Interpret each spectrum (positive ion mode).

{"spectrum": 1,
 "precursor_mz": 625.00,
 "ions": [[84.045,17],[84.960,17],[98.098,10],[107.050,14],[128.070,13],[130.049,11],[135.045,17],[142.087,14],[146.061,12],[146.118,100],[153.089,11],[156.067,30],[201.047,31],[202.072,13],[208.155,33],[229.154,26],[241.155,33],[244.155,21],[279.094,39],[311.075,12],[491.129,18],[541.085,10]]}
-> Likely inorganic or metal-containing ion. This scan alone may not settle the call. (p = 0.78). Observed at 60 s.

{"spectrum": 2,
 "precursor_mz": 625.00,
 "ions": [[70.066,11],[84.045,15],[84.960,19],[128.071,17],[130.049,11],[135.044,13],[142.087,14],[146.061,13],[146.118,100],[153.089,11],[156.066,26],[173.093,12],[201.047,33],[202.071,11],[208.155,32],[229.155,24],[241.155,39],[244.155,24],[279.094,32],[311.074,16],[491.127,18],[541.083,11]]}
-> Likely inorganic or metal-containing ion. This scan alone may not settle the call. (p = 0.78). Observed at 61 s.

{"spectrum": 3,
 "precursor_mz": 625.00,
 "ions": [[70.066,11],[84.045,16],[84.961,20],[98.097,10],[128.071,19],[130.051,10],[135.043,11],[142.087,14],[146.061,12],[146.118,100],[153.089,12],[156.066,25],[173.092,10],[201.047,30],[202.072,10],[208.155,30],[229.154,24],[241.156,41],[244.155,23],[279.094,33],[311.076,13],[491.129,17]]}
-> Likely inorganic or metal-containing ion. This scan alone may not settle the call. (p = 0.78). Observed at 61 s.

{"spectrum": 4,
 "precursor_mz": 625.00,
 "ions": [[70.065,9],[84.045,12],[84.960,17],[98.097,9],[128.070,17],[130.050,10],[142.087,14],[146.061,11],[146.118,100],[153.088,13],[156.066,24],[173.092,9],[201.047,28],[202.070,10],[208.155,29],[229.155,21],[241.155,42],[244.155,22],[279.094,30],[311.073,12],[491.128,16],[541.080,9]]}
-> Likely inorganic or metal-containing ion. This scan alone may not settle the call. (p = 0.78). Observed at 61 s.

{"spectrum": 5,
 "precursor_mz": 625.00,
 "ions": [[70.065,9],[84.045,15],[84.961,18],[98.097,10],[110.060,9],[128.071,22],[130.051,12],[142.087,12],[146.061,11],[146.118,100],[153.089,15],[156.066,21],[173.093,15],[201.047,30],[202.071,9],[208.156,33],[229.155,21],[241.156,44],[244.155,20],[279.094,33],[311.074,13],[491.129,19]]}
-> Likely inorganic or metal-containing ion. This scan alone may not settle the call. (p = 0.78). Observed at 61 s.

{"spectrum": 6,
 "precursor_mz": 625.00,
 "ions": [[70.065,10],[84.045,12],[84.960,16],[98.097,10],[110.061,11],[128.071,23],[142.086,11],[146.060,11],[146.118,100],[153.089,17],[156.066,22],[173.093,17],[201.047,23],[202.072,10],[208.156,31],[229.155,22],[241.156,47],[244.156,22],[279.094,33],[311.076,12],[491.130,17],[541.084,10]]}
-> Likely inorganic or metal-containing ion. This scan alone may not settle the call. (p = 0.78). Observed at 62 s.

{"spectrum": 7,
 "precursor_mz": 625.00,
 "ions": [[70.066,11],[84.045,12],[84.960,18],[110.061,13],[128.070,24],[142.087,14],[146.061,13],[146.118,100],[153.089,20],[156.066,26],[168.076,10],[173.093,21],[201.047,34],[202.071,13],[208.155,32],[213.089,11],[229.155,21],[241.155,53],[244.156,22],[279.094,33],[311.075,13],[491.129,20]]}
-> Likely inorganic or metal-containing ion. This scan alone may not settle the call. (p = 0.78). Observed at 62 s.

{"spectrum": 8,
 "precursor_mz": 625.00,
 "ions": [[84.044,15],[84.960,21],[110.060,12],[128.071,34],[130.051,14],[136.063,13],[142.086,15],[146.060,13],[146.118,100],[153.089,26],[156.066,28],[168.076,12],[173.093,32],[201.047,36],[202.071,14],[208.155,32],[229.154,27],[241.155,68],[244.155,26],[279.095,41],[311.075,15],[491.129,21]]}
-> Likely inorganic or metal-containing ion. This scan alone may not settle the call. (p = 0.78). Observed at 62 s.

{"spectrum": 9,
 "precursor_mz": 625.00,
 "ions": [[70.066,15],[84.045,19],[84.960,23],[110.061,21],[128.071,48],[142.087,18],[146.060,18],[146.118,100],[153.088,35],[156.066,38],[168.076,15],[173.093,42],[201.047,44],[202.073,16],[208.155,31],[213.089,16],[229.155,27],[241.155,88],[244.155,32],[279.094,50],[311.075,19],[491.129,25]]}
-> Likely inorganic or metal-containing ion. This scan alone may not settle the call. (p = 0.78). Observed at 62 s.

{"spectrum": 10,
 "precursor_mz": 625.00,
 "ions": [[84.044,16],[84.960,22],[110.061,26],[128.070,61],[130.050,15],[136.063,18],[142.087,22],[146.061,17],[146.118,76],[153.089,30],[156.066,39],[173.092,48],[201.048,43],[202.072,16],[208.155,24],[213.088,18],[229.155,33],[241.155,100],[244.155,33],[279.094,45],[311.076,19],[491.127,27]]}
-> Likely inorganic or metal-containing ion. This scan alone may not settle the call. (p = 0.78). Observed at 63 s.

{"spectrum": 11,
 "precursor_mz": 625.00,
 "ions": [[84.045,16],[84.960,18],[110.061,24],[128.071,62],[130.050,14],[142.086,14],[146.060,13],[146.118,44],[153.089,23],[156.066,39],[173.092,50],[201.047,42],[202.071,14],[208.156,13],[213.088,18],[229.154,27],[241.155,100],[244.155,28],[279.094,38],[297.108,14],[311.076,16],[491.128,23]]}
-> Likely inorganic or metal-containing ion. This scan alone may not settle the call. (p = 0.78). Observed at 63 s.

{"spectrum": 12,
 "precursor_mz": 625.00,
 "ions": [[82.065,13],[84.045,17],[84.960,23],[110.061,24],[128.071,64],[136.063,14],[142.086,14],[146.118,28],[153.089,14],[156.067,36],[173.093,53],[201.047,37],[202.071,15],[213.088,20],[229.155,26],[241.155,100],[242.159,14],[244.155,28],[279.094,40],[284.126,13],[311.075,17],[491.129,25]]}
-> Likely inorganic or metal-containing ion. This scan alone may not settle the call. (p = 0.78). Observed at 63 s.

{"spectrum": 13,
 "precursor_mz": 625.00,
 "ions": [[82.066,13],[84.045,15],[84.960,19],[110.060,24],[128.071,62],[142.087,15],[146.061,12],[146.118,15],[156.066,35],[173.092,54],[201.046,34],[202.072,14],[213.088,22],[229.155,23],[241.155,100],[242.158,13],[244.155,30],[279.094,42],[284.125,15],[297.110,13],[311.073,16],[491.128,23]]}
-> Likely inorganic or metal-containing ion. This scan alone may not settle the call. (p = 0.78). Observed at 63 s.

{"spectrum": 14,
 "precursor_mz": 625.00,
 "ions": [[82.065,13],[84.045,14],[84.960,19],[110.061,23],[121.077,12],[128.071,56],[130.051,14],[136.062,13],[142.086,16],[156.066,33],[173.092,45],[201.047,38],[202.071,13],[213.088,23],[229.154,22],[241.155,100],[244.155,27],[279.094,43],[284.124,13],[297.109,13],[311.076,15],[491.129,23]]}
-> Likely inorganic or metal-containing ion. This scan alone may not settle the call. (p = 0.78). Observed at 64 s.

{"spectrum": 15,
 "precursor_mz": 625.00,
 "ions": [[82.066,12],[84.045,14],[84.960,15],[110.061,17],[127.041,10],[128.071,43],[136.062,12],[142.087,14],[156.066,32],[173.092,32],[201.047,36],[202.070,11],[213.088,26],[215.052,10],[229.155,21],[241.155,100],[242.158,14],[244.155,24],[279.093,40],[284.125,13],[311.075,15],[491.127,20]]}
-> Likely inorganic or metal-containing ion. This scan alone may not settle the call. (p = 0.78). Observed at 64 s.

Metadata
Source given for the study: cover crops
Run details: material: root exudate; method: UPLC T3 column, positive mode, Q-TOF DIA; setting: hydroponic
Data set: CoverCrop RootExudates LCMS/MS DIA
